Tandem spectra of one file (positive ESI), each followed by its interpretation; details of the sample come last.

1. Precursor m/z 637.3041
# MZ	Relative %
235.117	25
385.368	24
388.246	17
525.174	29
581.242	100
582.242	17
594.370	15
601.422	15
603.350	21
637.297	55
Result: Ion formula probably C23H46N6NaO13+. This scan alone may not settle the call. It comes off at 15.1 min.

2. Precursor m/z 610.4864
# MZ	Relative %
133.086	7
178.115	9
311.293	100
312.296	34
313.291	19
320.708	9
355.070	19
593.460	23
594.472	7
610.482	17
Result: Neutral losses: NH3 to 593.460. It comes off at 15.1 min.

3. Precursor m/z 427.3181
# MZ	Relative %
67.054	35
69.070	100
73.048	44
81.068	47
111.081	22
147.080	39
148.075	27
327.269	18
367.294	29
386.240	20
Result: By mass alone: 111.081 C7H11O+, 69.070 C5H9+, 67.054 C5H7+. It comes off at 15.0 min.

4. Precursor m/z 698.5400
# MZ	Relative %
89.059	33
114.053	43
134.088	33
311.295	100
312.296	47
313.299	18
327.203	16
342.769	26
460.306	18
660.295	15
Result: Fragments: 311.295 C20H39O2+, 89.059 C4H9O2+. Likely formula C36H72O11 ([M+NH4]+, ion C36H76NO11+). It comes off at 15.0 min.

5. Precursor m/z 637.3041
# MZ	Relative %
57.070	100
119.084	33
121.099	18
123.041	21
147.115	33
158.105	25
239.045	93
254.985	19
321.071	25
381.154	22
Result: Fragment formulas: 119.084 C9H11+, 57.070 C4H9+. [M+H]+ of C33H50O8P2, probably CC(C)(C)c1ccc(OP2(=O)OCC3(CO2)COP(=O)(Oc2ccc(C(C)(C)C)cc2C(C)(C)C)OC3)c(C(C)(C)C)c1. It comes off at 15.1 min.
Candidates for C33H50O8P2 [M+H]+, with the chance of each: CC(C)(C)c1ccc(OP2(=O)OCC3(CO2)COP(=O)(Oc2ccc(C(C)(C)C)cc2C(C)(C)C)OC3)c(C(C)(C)C)c1, p=70%; something else, p=30%

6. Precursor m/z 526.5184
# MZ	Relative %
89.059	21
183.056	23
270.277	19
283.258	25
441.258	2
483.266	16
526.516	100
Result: Ion formula probably C33H68NO3+. This scan alone may not settle the call. It comes off at 15.0 min.

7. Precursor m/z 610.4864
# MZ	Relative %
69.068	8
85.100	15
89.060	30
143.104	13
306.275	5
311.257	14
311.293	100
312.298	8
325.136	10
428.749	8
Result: Fragment formulas: 311.293 C20H39O2+, 311.257 C19H35O3+. Ion formula probably C32H68NO9+. It comes off at 15.0 min.

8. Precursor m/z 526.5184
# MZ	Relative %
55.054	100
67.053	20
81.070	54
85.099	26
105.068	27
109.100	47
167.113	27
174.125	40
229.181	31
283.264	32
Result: Peaks explained: 283.264 C18H35O2+, 109.100 C8H13+, 81.070 C6H9+, 55.054 C4H7+. Ion formula probably C33H68NO3+. It comes off at 14.9 min.
Candidates for C33H64O3 [M+NH4]+, with the chance of each: 4-Hydroxy-16,18-tritriacontanedione, CCCCCCCCCCCCCCCC(=O)CC(=O)CCCCCCCCCCCC(O)CCC, p=14%; Methyl 13-oxodotriacontanoate, CCCCCCCCCCCCCCCCCCCC(=O)CCCCCCCCCCCC(=O)OC, p=6%; 5-hydroxytritriacontane-12,14-dione, CCCCCCCCCCCCCCCCCCCC(=O)CC(=O)CCCCCCC(O)CCCC, p=5%; 15-hydroxypentadecyl (Z)-octadec-9-enoate, CCCCCCCCC=CCCCCCCCC(=O)OCCCCCCCCCCCCCCCO, p=4%; something else, p=71%

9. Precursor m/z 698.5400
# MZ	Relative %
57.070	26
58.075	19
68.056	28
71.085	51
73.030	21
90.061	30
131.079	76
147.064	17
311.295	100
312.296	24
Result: [M+NH4]+ of C36H72O11; a weak lead is CCCCCCCCCCCCCCCCCC(=O)OCCOCCOCCOCCOCCOCCOCCOCCOCCO or something close to it. It comes off at 15.0 min.

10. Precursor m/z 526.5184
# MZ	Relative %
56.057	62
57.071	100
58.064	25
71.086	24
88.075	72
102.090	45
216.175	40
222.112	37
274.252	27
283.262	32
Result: Ion formula probably C33H68NO3+. It comes off at 15.0 min.

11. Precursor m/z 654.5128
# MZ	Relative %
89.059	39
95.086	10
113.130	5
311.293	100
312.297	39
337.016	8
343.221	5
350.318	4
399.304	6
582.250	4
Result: Ion formula probably C34H72NO10+. This scan alone may not settle the call. It comes off at 15.0 min.
Candidates for C34H68O10 [M+NH4]+, with the chance of each: CCCCCCCCCCCCCCCCCC(=O)OCCOCCOCCOCCOCCOCCOCCOCCO, p=28%; CC(C)CCCCCCCCCCCCCCC(=O)OCCOCCOCCOCCOCCOCCOCCOCCO, p=4%; something else, p=68%

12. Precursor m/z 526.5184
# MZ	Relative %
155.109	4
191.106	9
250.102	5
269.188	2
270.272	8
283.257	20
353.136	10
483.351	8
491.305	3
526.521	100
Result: Ion formula probably C33H68NO3+. This scan alone may not settle the call. It comes off at 15.0 min.

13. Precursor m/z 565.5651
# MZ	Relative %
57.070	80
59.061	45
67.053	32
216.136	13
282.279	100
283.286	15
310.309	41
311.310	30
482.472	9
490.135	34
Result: Peaks explained: 282.279 C18H36NO+, 59.061 C2H7N2+, 57.070 C4H9+. Ion formula probably C36H73N2O2+. It comes off at 15.0 min.
Candidates for C36H72N2O2 [M+H]+, with the chance of each: N-[2-(hexadecanoylamino)ethyl]octadecanamide, CCCCCCCCCCCCCCCCCC(=O)NCCNC(=O)CCCCCCCCCCCCCCC, p=35%; N-[4-(hexadecanoylamino)butyl]hexadecanamide, CCCCCCCCCCCCCCCC(=O)NCCCCNC(=O)CCCCCCCCCCCCCCC, p=7%; something else, p=58%

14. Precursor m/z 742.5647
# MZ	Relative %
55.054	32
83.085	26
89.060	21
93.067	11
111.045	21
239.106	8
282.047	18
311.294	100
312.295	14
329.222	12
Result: Peaks explained: 311.294 C20H39O2+, 111.045 C6H7O2+, 83.085 C6H11+, 55.054 C4H7+. Ion formula probably C38H80NO12+. It comes off at 14.9 min.
Candidates for C38H76O12 [M+NH4]+, with the chance of each: CCCCCCCCCCCCCCCCCC(=O)OCCOCCOCCOCCOCCOCCOCCOCCOCCOCCO, p=17%; something else, p=83%

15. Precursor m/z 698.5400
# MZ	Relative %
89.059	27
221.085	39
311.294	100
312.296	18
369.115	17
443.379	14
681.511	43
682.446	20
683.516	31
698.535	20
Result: Ion formula probably C36H76NO11+. This scan alone may not settle the call. It comes off at 15.0 min.

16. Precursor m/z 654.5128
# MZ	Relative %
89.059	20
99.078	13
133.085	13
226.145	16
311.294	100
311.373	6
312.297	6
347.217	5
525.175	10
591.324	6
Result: Likely formula C34H68O10 ([M+NH4]+, ion C34H72NO10+). This scan alone may not settle the call. It comes off at 15.0 min.
Candidates for C34H68O10 [M+NH4]+, with the chance of each: CCCCCCCCCCCCCCCCCC(=O)OCCOCCOCCOCCOCCOCCOCCOCCO, p=36%; something else, p=64%

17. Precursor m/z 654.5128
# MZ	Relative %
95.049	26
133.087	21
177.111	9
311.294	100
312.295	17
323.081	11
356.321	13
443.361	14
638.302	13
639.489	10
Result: Assigned ions: 311.294 C20H39O2+, 95.049 C6H7O+. [M+NH4]+ of C34H68O10; a weak lead is CCCCCCCCCCCCCCCCCC(=O)OCCOCCOCCOCCOCCOCCOCCOCCO or something close to it. It comes off at 15.0 min.
Candidates for C34H68O10 [M+NH4]+, with the chance of each: CCCCCCCCCCCCCCCCCC(=O)OCCOCCOCCOCCOCCOCCOCCOCCO, p=57%; something else, p=43%

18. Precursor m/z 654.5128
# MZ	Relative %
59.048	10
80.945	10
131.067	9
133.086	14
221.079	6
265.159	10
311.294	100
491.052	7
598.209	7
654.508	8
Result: Likely formula C34H68O10 ([M+NH4]+, ion C34H72NO10+). It comes off at 15.1 min.
Candidates for C34H68O10 [M+NH4]+, with the chance of each: CCCCCCCCCCCCCCCCCC(=O)OCCOCCOCCOCCOCCOCCOCCOCCO, p=46%; CC(C)CCCCCCCCCCCCCCC(=O)OCCOCCOCCOCCOCCOCCOCCOCCO, p=3%; something else, p=51%

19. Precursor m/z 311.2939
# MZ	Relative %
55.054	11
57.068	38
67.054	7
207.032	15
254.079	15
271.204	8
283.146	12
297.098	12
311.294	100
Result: Ion formula probably C20H39O2+. Possibly formed in the source. It comes off at 15.0 min.

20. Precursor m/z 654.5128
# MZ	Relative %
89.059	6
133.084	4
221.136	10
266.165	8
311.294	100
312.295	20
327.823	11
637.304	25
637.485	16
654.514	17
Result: Likely formula C34H68O10 ([M+NH4]+, ion C34H72NO10+). This scan alone may not settle the call. It comes off at 15.0 min.
Candidates for C34H68O10 [M+NH4]+, with the chance of each: CCCCCCCCCCCCCCCCCC(=O)OCCOCCOCCOCCOCCOCCOCCOCCO, p=36%; something else, p=64%

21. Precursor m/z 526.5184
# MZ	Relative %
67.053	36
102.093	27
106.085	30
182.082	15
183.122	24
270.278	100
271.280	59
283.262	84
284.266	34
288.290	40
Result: Ion formula probably C33H68NO3+. This scan alone may not settle the call. It comes off at 15.0 min.

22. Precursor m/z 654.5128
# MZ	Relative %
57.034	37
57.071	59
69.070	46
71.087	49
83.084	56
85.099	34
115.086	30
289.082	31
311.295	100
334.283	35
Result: Fragments: 311.295 C20H39O2+, 69.070 C5H9+, 57.071 C4H9+, 57.034 C3H5O+. Ion formula probably C34H72NO10+. It comes off at 15.0 min.

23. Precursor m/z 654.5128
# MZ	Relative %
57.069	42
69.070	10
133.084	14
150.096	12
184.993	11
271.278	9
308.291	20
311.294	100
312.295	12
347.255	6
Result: Main product ions: 311.294 C20H39O2+, 184.993 C3H5O9+, 69.070 C5H9+, 57.069 C4H9+. Likely formula C34H68O10 ([M+NH4]+, ion C34H72NO10+). It comes off at 15.0 min.
Candidates for C34H68O10 [M+NH4]+, with the chance of each: CCCCCCCCCCCCCCCCCC(=O)OCCOCCOCCOCCOCCOCCOCCOCCO, p=50%; CC(C)CCCCCCCCCCCCCCC(=O)OCCOCCOCCOCCOCCOCCOCCOCCO, p=3%; something else, p=47%

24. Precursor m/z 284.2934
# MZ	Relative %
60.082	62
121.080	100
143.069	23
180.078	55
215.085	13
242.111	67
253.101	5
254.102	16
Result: Ion formula probably C18H38NO+. Much of the strong signal is not assigned to this ion. It comes off at 15.0 min.

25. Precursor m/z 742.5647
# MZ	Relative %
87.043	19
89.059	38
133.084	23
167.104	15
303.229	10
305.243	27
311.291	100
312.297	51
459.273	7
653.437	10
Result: Composition C38H80NO12+; not identified further. This scan alone may not settle the call. Much of the strong signal is not assigned to this ion. It comes off at 14.9 min.

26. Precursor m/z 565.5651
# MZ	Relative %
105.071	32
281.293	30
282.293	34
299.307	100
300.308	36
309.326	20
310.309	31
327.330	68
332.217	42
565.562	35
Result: Assigned ions: 310.309 C20H40NO+, 299.307 C18H39N2O+, 281.293 C18H37N2+. Likely formula C36H72N2O2 ([M+H]+, ion C36H73N2O2+). It comes off at 15.0 min.

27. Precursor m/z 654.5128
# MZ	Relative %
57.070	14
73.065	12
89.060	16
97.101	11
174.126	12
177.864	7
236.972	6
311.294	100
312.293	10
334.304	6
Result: Main product ions: 311.294 C20H39O2+, 97.101 C7H13+, 73.065 C4H9O+, 57.070 C4H9+. [M+NH4]+ of C34H68O10; a weak lead is CCCCCCCCCCCCCCCCCC(=O)OCCOCCOCCOCCOCCOCCOCCOCCO or something close to it. Likely class: Fatty Acyls. It comes off at 15.1 min.
Candidates for C34H68O10 [M+NH4]+, with the chance of each: CCCCCCCCCCCCCCCCCC(=O)OCCOCCOCCOCCOCCOCCOCCOCCO, p=69%; something else, p=31%

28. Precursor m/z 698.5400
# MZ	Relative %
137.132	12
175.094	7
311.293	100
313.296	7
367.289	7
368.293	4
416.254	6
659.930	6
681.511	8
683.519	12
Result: Assigned ions: 681.511 C36H73O11+, 368.293 C25H38NO+, 311.293 C20H39O2+, 137.132 C10H17+. Likely CCCCCCCCCCCCCCCCCC(=O)OCCOCCOCCOCCOCCOCCOCCOCCOCCO or a close isomer (C36H72O11, [M+NH4]+). It comes off at 15.0 min.
Candidates for C36H72O11 [M+NH4]+, with the chance of each: CCCCCCCCCCCCCCCCCC(=O)OCCOCCOCCOCCOCCOCCOCCOCCOCCO, p=70%; something else, p=30%

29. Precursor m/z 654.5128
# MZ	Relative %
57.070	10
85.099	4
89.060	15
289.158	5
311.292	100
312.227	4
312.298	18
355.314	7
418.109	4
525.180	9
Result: Ion formula probably C34H72NO10+. This scan alone may not settle the call. It comes off at 15.0 min.
Candidates for C34H68O10 [M+NH4]+, with the chance of each: CCCCCCCCCCCCCCCCCC(=O)OCCOCCOCCOCCOCCOCCOCCOCCO, p=28%; CC(C)CCCCCCCCCCCCCCC(=O)OCCOCCOCCOCCOCCOCCOCCOCCO, p=4%; something else, p=68%

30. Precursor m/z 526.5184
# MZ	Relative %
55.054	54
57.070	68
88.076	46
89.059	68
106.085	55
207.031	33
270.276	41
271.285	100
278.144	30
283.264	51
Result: Ion formula probably C33H68NO3+. This scan alone may not settle the call. It comes off at 15.0 min.

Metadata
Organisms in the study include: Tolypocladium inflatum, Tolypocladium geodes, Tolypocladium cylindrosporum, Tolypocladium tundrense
MS platform: 6545 Q-TOF LC/MS
Preparation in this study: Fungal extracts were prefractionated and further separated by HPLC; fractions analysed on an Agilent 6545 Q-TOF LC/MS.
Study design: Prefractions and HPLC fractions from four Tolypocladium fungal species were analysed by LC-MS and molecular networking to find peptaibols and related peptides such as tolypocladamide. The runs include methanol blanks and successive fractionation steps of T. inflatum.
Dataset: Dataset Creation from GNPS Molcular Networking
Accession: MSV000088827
